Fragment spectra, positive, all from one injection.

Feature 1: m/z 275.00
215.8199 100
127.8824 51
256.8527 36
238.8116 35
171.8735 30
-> Reads as inorganic or metal-containing ion. (p = 0.80). RT 0.5 min.

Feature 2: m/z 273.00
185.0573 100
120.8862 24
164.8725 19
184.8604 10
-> Reads as inorganic or metal-containing ion. A better scan would help confirm this. (p = 0.78). RT 0.5 min.

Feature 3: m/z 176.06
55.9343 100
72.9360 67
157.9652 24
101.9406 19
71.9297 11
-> Reads as inorganic or metal-containing ion. A better scan would help confirm this. (p = 0.78). RT 0.5 min.

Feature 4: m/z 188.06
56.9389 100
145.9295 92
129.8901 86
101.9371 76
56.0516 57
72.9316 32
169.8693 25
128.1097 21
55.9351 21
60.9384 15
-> Reads as inorganic or metal-containing ion. A better scan would help confirm this. (p = 0.78). RT 0.5 min.

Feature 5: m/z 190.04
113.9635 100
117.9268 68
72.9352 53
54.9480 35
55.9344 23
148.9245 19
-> Reads as inorganic or metal-containing ion. A better scan would help confirm this. (p = 0.78). RT 0.5 min.

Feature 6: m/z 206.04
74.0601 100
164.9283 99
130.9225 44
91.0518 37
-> Reads as inorganic or metal-containing ion. A better scan would help confirm this. (p = 0.78). RT 0.5 min.

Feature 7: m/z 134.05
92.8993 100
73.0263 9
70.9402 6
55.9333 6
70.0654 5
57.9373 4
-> Reads as inorganic or metal-containing ion. (p = 0.80). RT 0.5 min.

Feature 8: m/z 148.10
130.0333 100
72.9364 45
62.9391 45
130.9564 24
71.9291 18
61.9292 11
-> Reads as inorganic or metal-containing ion. A better scan would help confirm this. (p = 0.78). RT 0.5 min.

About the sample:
Organism: Mus musculus
Acquired on: ABI Sciex 5600 TripleTOF
Run details: treatment: none (chow diet); material: serum; genotype: Ahr heterozygous (Ahr+/-); chromatography: Reversed phase; ACQUITY UPLC BEH C18 (100 x 2.1mm,1.7um)
Dataset: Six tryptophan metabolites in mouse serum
